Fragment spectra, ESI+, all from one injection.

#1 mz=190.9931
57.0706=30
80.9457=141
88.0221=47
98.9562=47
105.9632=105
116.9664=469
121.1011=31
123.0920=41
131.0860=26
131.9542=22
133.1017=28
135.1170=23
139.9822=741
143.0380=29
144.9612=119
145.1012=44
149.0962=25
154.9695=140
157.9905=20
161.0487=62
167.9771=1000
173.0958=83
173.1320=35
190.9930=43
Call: Likely inorganic or metal-containing ion. (p = 0.80). Eluted at 5.7 min.

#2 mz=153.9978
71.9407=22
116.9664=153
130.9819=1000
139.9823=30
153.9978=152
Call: Likely inorganic or metal-containing ion. (p = 0.80). Eluted at 5.8 min.

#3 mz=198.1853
53.9398=50
55.0552=58 [C4H7+]
58.0091=51
69.0706=223 [C5H9+]
72.0450=1000 [C3H6NO+]
81.0704=102 [C6H9+]
83.0863=128 [C6H11+]
95.9762=58
97.0653=69 [C6H9O+]
100.0762=91 [C5H10NO+ (C7H14 lost)]
109.1015=64 [C8H13+ (C4H11NO lost)]
114.0918=99 [C6H12NO+ (C6H12 lost)]
126.9556=118
128.1073=136 [C7H14NO+ (C5H10 lost)]
135.1173=67 [C10H15+ (C2H9NO lost)]
142.1587=300 [C9H20N+ (C3H4O lost)]
144.9663=155
174.9878=100
198.1851=964 [C12H24NO+ (precursor)]
Call: Ion C12H24NO+, likely [M+H]+ of C12H23NO; structure open. (p = 0.75). Eluted at 5.8 min.

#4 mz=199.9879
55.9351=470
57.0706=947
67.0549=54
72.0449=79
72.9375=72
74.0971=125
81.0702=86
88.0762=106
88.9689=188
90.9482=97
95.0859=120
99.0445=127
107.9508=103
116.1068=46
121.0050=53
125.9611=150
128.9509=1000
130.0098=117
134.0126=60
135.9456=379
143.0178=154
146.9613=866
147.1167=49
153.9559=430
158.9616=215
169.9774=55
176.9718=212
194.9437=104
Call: Likely inorganic or metal-containing ion. (p = 0.80). Eluted at 5.8 min.

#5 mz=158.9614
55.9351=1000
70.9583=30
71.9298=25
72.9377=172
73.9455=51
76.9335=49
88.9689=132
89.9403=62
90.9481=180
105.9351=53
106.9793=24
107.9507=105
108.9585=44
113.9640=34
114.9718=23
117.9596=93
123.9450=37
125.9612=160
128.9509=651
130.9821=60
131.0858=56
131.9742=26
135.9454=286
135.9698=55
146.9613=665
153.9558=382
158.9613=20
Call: Likely inorganic or metal-containing ion. (p = 0.80). Eluted at 5.8 min.

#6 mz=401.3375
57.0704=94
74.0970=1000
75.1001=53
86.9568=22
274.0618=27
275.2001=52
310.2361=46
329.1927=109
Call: Formula candidates: C22H45N2O4+ (50% of fragment height). The first would be C22H44N2O4 as [M+H]+. If C22H45N2O4+: peaks explained: 74.0970 C4H12N+, 57.0704 C4H9+. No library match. Eluted at 5.8 min.

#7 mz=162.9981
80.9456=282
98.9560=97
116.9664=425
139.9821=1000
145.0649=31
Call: Likely inorganic or metal-containing ion. (p = 0.80). Eluted at 5.8 min.

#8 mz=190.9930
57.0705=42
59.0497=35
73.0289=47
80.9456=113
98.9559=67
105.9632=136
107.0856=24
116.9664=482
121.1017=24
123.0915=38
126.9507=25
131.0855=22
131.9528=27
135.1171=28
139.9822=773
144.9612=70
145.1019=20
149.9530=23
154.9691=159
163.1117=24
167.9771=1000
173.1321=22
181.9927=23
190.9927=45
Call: Likely inorganic or metal-containing ion. (p = 0.80). Eluted at 5.8 min.

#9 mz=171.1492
55.0549=158 [C4H7+]
56.9653=48
57.0705=30
69.0704=49 [C5H9+]
72.0450=910 [C3H6NO+ (C6H13N lost)]
81.0704=25
83.0861=262 [C6H11+ (C3H8N2O lost)]
88.9529=37
89.0714=1000 [C3H9N2O+ (C6H10 lost)]
93.0706=23
97.0079=54
107.0440=52
107.0858=39
107.9509=38
111.0805=21
116.0490=260
120.0237=29
125.0541=321
125.9613=30
128.0588=36
130.9663=34
139.0647=76
143.0857=50
147.9628=25
148.0180=40
148.0700=42
148.9770=143
171.1493=886 [C9H19N2O+ (precursor)]
Call: Ion C9H19N2O+, likely [M+H]+ of C9H18N2O; structure open. (p = 0.90). Eluted at 5.9 min.
Structure candidates for C9H18N2O [M+H]+, most likely first: 48% 3-Cyclohexyl-1,1-dimethylurea, CN(C)C(=O)NC1CCCCC1 | 52% something else

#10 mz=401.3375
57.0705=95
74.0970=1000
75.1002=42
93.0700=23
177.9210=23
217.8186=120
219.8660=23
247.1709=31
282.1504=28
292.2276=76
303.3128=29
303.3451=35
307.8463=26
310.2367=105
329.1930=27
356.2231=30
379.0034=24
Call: Formula candidates: C22H45N2O4+ (34% of fragment height). The first would be C22H44N2O4 as [M+H]+. If C22H45N2O4+: peaks explained: 74.0970 C4H12N+, 57.0705 C4H9+. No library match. Eluted at 5.9 min.

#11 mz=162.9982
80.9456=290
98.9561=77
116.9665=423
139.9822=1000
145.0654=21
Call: Likely inorganic or metal-containing ion. (p = 0.80). Eluted at 5.9 min.

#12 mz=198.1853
57.0706=80 [C4H9+]
67.0549=42 [C5H7+]
69.0706=170 [C5H9+]
72.0450=873 [C3H6NO+]
81.0707=45 [C6H9+]
83.0860=148 [C6H11+]
97.0650=51 [C6H9O+]
97.1018=91 [C7H13+]
100.0762=101 [C5H10NO+ (C7H14 lost)]
104.9844=40
107.0861=56 [C8H11+ (C4H13NO lost)]
109.1020=41 [C8H13+ (C4H11NO lost)]
111.0807=47 [C7H11O+ (C5H13N lost)]
114.0915=119 [C6H12NO+ (C6H12 lost)]
123.8909=37
125.0959=37 [C8H13O+ (C4H11N lost)]
126.9549=76
128.1075=96 [C7H14NO+ (C5H10 lost)]
135.1164=46 [C10H15+ (C2H9NO lost)]
140.0247=51
142.1231=67 [C8H16NO+ (C4H8 lost)]
142.1591=122 [C9H20N+ (C3H4O lost)]
144.9663=102
163.1481=75 [C12H19+ (H2O + NH3 lost)]
181.1588=49 [C12H21O+ (NH3 lost)]
198.1852=1000 [C12H24NO+ (precursor)]
Call: Ion C12H24NO+, likely [M+H]+ of C12H23NO; structure open. (p = 0.73). Eluted at 5.9 min.

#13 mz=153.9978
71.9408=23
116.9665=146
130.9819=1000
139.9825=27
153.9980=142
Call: Likely inorganic or metal-containing ion. (p = 0.80). Eluted at 6.0 min.

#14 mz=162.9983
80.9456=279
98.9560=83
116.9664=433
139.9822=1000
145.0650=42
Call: Likely inorganic or metal-containing ion. (p = 0.80). Eluted at 6.0 min.

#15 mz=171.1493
55.0549=114 [C4H7+]
69.0705=43 [C5H9+]
72.0450=861 [C3H6NO+ (C6H13N lost)]
83.0860=268 [C6H11+ (C3H8N2O lost)]
88.9530=32
89.0715=1000 [C3H9N2O+ (C6H10 lost)]
93.0700=22
97.0078=46
107.9508=21
120.0234=28
125.9612=30
126.9551=23
129.0701=49
129.9524=24
130.0084=25
130.9665=25
147.9640=33
148.0185=47
148.9772=103
171.1493=911 [C9H19N2O+ (precursor)]
Call: [M+H]+ of C9H18N2O; best candidate, uncertain: 3-Cyclohexyl-1,1-dimethylurea, CN(C)C(=O)NC1CCCCC1. (p = 0.50). Eluted at 6.0 min.
Structure candidates for C9H18N2O [M+H]+, most likely first: 50% 3-Cyclohexyl-1,1-dimethylurea, CN(C)C(=O)NC1CCCCC1 | 50% something else

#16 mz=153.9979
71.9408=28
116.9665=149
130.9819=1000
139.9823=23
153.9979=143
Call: Likely inorganic or metal-containing ion. (p = 0.80). Eluted at 6.1 min.

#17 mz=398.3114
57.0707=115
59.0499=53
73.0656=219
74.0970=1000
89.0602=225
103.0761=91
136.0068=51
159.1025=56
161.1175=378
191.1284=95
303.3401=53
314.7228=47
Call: Fragments with one fitting formula: 161.1175 C8H17O3+, 159.1025 C8H15O3+, 103.0761 C5H11O2+, 89.0602 C4H9O2+, 74.0970 C4H12N+. Possible markers: 89.0602 (polyethylene glycol unit). Formula: undetermined. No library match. Eluted at 6.1 min.

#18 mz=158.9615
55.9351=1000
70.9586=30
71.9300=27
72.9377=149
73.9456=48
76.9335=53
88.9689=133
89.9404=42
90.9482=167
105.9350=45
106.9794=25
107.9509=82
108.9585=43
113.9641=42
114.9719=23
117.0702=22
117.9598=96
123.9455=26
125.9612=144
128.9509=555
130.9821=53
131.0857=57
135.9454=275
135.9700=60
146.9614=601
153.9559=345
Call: Likely inorganic or metal-containing ion. (p = 0.80). Eluted at 6.1 min.

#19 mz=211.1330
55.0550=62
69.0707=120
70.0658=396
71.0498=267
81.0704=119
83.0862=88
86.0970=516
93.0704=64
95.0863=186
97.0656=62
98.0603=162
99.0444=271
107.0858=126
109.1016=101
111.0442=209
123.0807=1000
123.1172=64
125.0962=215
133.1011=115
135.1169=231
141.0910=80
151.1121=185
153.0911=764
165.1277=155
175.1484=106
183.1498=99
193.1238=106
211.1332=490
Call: Precursor loses H2O to 193.1238, CH2O2 to 165.1277, C2H4O2 to 151.1121. Fragments with one fitting formula: 165.1277 C11H17O+, 151.1121 C10H15O+, 135.1169 C10H15+, 125.0962 C8H13O+, 123.1172 C9H15+, 123.0807 C8H11O+, 111.0442 C6H7O2+, 109.1016 C8H13+, 107.0858 C8H11+, 99.0444 C5H7O2+, 97.0656 C6H9O+, 95.0863 C7H11+, 93.0704 C7H9+, 86.0970 C5H12N+, 83.0862 C6H11+, 81.0704 C6H9+, 71.0498 C4H7O+. Possible markers: 86.0970 (leucine or isoleucine immonium). Formula: undetermined. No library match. Eluted at 6.2 min.

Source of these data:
MS platform: Q Exactive HF
Preparation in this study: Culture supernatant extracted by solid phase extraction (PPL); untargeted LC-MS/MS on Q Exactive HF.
Run type: medium control
Extract: solid phase extraction (PPL)
Data set: Iron Oxidizing Bacteria Exo-Metabolomics
